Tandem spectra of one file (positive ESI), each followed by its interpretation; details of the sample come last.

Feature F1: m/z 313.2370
149.0595;999 (C9H9O2+)
105.0331;445 (C7H5O+)
109.1017;120 (C8H13+)
147.1155;118 (C11H15+)
107.0854;103 (C8H11+)
277.2144;100 (C18H29O2+ loss of 2 H2O)
173.1198;61
81.0687;60 (C6H9+)
93.0690;53 (C7H9+)
123.1173;52 (C9H15+)
123.0812;51 (C8H11O+)
135.1154;51 (C10H15+)
95.0830;51
179.1451;50 (C12H19O+)
295.2237;49
105.0698;46 (C8H9+)
150.0648;42
149.1327;40
Assignment: The ion is C18H33O4+. A better scan would help confirm this. Estimated probability 0.95. Eluted at 353 s.

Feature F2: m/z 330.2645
149.0587;999 (C9H9O2+)
105.0322;144 (C7H5O+)
247.0845;67
150.0673;54
229.0719;46
91.0535;41 (C7H7+)
Assignment: Tentative composition C18H36NO4+. A better scan would help confirm this. Estimated probability 0.84. Eluted at 355 s.

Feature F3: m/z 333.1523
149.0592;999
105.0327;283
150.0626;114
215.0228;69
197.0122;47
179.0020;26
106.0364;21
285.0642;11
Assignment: [M+NH4]+ of C18H18O5, probably Diethylene glycol dibenzoate, O=C(OCCOCCOC(=O)c1ccccc1)c1ccccc1. The selected precursor is its M+1 isotope peak. Estimated probability 0.71. Eluted at 359 s.

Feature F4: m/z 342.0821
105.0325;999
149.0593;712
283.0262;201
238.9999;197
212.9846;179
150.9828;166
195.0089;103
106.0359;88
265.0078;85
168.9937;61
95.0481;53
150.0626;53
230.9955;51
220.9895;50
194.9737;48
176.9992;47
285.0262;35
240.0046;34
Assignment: Likely calcium adduct ion: CaC17H19N2OCl+. Estimated probability 0.55. Eluted at 360 s.

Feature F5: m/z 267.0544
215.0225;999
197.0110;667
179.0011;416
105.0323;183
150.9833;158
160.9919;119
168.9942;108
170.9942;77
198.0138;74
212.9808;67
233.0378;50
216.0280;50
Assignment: Candidate ion formulas, none certain: C9H15O7S+ (score 0.46, explains 86%). Eluted at 369 s.

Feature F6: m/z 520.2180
149.0599;999 (C9H9O2+)
105.0330;116 (C7H5O+)
334.0947;106 (C16H16NO7+)
150.0636;84
193.0847;71 (C11H13O3+)
337.1255;35
475.1093;31
493.1161;31
184.0745;25
99.0434;21
517.3809;20
371.0796;17
333.0934;16
338.1292;15
335.0980;13
293.1013;13
271.0696;13
353.1703;11
Assignment: C26H34NO10+; most likely C26H30O10 as [M+NH4]+. No structure assigned. A better scan would help confirm this. Estimated probability 0.89. Eluted at 369 s.
Candidates for C26H30O10 [M+NH4]+, with the chance of each: O=C(CCC(=O)OCCOCCOC(=O)c1ccccc1)OCCOCCOC(=O)c1ccccc1 (in silico): 0.21 | something else: 0.79

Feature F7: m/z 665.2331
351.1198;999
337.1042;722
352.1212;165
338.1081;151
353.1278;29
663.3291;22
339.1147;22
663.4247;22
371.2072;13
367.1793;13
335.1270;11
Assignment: Candidate ion formulas, none certain: C28H41O18+ (score 0.14, explains 92%). Eluted at 381 s.

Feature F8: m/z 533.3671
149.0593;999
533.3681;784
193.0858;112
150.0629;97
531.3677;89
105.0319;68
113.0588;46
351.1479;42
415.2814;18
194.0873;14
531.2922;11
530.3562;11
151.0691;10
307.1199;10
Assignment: Tentative composition C26H54NaO9+. Another ion of the same compound would help confirm this. Estimated probability 0.66. Eluted at 384 s.

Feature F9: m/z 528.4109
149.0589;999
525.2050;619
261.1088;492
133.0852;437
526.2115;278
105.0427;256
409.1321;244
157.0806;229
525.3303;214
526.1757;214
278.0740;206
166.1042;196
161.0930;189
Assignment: Tentative composition C26H58NO9+. A better scan would help confirm this. Eluted at 385 s.

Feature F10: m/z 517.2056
149.0595;999 (C9H9O2+)
150.0622;108
105.0331;103 (C7H5O+)
515.3696;83
193.0850;61 (C11H13O3+)
113.0591;39
351.1439;38
233.0777;21
515.2794;21
184.0759;18
233.1247;17
106.0361;14
Assignment: Tentative composition C27H33O10+. Estimated probability 0.90. Eluted at 387 s.
Candidates for C27H32O10 [M+H]+, with the chance of each: O=C(CCCC(=O)OCCOCCOC(=O)c1ccccc1)OCCOCCOC(=O)c1ccccc1 (in silico): 0.15 | CC(C)(C(=O)OCCOCCOC(=O)c1ccccc1)C(=O)OCCOCCOC(=O)c1ccccc1 (in silico): 0.03 | something else: 0.82

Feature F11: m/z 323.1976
136.9997;999 (C3H6O4P+)
109.0043;132 (C2H6O3P+)
155.0096;131 (C3H8O5P+)
215.0240;72
211.0751;41 (C7H16O5P+)
149.0627;39
124.9893;29
138.0010;27
Assignment: [M+H]+ of C15H31O5P, probably butyl 3-dibutoxyphosphorylpropanoate, CCCCOC(=O)CCP(=O)(OCCCC)OCCCC. Estimated probability 0.71. Eluted at 387 s.
Candidates for C15H31O5P [M+H]+, with the chance of each: butyl 3-dibutoxyphosphorylpropanoate, CCCCOC(=O)CCP(=O)(OCCCC)OCCCC: 0.71 | something else: 0.29

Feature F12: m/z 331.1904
149.0596;999 (C9H9O2+)
105.0322;312
150.0634;128
106.0366;36
163.0765;34
329.1951;31
Assignment: [M+Na]+ of C18H28O4; best candidate, uncertain: 2-(2-heptoxyethoxy)ethyl benzoate, CCCCCCCOCCOCCOC(=O)c1ccccc1. Estimated probability 0.58. Eluted at 391 s.
Candidates for C18H28O4 [M+Na]+, with the chance of each: 2-(2-heptoxyethoxy)ethyl benzoate, CCCCCCCOCCOCCOC(=O)c1ccccc1: 0.58 | something else: 0.42

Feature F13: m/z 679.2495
337.1045;999
365.1357;642
338.1071;194
366.1398;153
335.1890;62 (C19H27O5+)
353.1996;62 (C19H29O6+)
659.3224;34
677.3333;30
339.1121;27
337.2003;21
336.1923;21
367.1432;14
317.1781;14
354.2049;13
660.3201;11
337.2337;10
Assignment: C38H40NaO10+; most likely C19H20O5 as [2M+Na]+. No structure assigned. Another ion of the same compound would help confirm this. Estimated probability 0.73. Eluted at 392 s.

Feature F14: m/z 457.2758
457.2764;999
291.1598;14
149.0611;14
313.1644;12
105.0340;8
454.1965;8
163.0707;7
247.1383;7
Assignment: The ion is C22H42NaO8+. A better scan would help confirm this. Eluted at 397 s.

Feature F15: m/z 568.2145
149.0589;999 (C9H9O2+)
227.1749;229
340.2602;155
199.1819;123
150.0627;103
105.0327;89 (C7H5O+)
193.0853;85 (C11H13O3+)
86.0955;61
381.0940;58 (C21H17O7+)
233.0782;56
453.3451;38
295.2381;34
163.0745;29
228.1810;28
341.2672;26
425.3503;26
565.3188;23
194.0893;17
Assignment: C30H34NO10+; most likely C30H30O10 as [M+NH4]+. No structure assigned. A better scan would help confirm this. Estimated probability 0.78. Eluted at 401 s.
Candidates for C30H30O10 [M+NH4]+, with the chance of each: O=C(OCCOCCOC(=O)c1ccccc1C(=O)OCCOCCOC(=O)c1ccccc1)c1ccccc1 (in silico): 0.11 | O=C(OCCOCCOC(=O)c1ccc(C(=O)OCCOCCOC(=O)c2ccccc2)cc1)c1ccccc1 (in silico): 0.04 | something else: 0.85

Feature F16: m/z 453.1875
453.1871;999 (C24H30NaO7+ precursor)
331.1506;176 (C17H24NaO5+)
332.1557;50
163.0748;42
282.1738;40
105.0338;38 (C7H5O+)
450.2912;35
155.0688;29
215.0223;28
286.0747;24
217.1572;23
175.1132;22 (C12H15O+)
217.1079;20 (C10H17O5+)
Assignment: Tentative composition C24H30NaO7+. Estimated probability 0.72. Eluted at 401 s.
Candidates for C24H30O7 [M+Na]+, with the chance of each: CC(COCCOCCOCC(C)OC(=O)c1ccccc1)OC(=O)c1ccccc1: 0.26 | O=C(OCCCOCCOCCOCCCOC(=O)c1ccccc1)c1ccccc1 (in silico): 0.03 | something else: 0.71

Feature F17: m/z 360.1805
163.0750;999 (C10H11O2+)
105.0325;868 (C7H5O+)
215.0226;118
164.0786;95
197.0115;80
106.0361;62
179.0019;46
95.0474;20
160.9912;13
165.0806;10
77.0376;10
Assignment: [M+NH4]+ of C20H22O5; best candidate, uncertain: Di(propylene glycol) dibenzoate, CC(COCC(C)OC(=O)c1ccccc1)OC(=O)c1ccccc1. Estimated probability 0.62. Eluted at 404 s.
Candidates for C20H22O5 [M+NH4]+, with the chance of each: Di(propylene glycol) dibenzoate, CC(COCC(C)OC(=O)c1ccccc1)OC(=O)c1ccccc1: 0.62 | 2-(2-benzoyloxypropoxy)propyl benzoate, CC(COC(=O)c1ccccc1)OCC(C)OC(=O)c1ccccc1: 0.14 | 2-(1-benzoyloxypropan-2-yloxy)propyl benzoate, CC(COC(=O)c1ccccc1)OC(C)COC(=O)c1ccccc1: 0.06 | 3-(3-benzoyloxypropoxy)propyl benzoate, O=C(OCCCOCCCOC(=O)c1ccccc1)c1ccccc1: 0.04 | something else: 0.14

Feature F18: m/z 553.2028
553.2026;999 (C28H34NaO10+ precursor)
149.0595;822 (C9H9O2+)
333.0939;184
431.1671;171
105.0325;104
150.0630;65
163.0743;60
193.0851;53
432.1688;50
334.1000;27
106.0487;24
388.3069;24
164.0826;15
334.0127;14
227.1306;13
233.0802;12
362.1307;12
503.1354;12
Assignment: Tentative composition C28H34NaO10+. A better scan would help confirm this. Estimated probability 0.73. Eluted at 406 s.
Candidates for C28H34O10 [M+Na]+, with the chance of each: bis[2-(2-benzoyloxyethoxy)ethyl] hexanedioate, O=C(CCCCC(=O)OCCOCCOC(=O)c1ccccc1)OCCOCCOC(=O)c1ccccc1: 0.26 | something else: 0.74

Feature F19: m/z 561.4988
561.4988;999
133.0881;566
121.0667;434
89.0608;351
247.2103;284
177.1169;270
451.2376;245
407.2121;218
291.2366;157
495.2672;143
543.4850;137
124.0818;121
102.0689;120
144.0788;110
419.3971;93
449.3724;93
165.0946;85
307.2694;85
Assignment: Precursor loses H2O to 543.4850. By mass alone: 89.0608 C4H9O2+. Eluted at 412 s.

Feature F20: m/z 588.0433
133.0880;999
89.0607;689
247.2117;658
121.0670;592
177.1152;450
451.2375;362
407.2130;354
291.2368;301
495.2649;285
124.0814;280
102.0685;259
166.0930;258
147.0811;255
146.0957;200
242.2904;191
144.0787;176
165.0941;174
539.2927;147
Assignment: By mass alone: 89.0607 C4H9O2+. Eluted at 413 s.

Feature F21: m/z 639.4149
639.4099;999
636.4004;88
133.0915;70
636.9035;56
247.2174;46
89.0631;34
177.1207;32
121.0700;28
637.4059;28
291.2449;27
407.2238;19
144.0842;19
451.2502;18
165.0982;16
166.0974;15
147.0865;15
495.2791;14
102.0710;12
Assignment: Tentative composition C33H60NaO10+. A better scan would help confirm this. Eluted at 418 s.

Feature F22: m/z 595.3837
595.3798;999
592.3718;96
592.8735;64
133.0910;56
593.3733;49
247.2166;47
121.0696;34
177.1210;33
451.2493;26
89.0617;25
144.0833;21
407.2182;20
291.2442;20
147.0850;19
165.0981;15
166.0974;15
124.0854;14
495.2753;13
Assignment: Tentative composition C31H56NaO9+. A better scan would help confirm this. Eluted at 420 s.

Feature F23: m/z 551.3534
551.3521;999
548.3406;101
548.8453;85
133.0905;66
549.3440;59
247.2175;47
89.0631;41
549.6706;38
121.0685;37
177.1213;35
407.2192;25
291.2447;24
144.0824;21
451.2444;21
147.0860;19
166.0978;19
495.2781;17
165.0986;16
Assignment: Tentative composition C29H52NaO8+. Another ion of the same compound would help confirm this. Eluted at 422 s.

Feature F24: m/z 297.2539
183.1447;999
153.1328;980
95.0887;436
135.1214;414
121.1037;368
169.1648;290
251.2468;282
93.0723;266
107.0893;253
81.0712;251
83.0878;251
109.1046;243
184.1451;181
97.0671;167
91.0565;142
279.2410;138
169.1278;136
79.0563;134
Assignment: Precursor loses CH2O2 to 251.2468. By mass alone: 81.0712 C6H9+, 79.0563 C6H7+. Eluted at 425 s.

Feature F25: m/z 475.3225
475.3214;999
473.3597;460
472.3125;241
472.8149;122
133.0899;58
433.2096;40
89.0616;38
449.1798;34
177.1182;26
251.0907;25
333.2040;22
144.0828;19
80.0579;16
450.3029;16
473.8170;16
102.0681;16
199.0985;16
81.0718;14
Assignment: Tentative composition C27H43N2O5+. The call may need more than this one scan. Eluted at 432 s.

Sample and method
Sample origin: Homo sapiens
Acquired on: maXis
Preparation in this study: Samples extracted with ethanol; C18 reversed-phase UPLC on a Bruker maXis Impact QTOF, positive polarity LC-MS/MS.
Sample: clinical group: healthy late preterm infant; material: skin swab; method: C18 RP-UPLC maXis Impact positive mode
Tags: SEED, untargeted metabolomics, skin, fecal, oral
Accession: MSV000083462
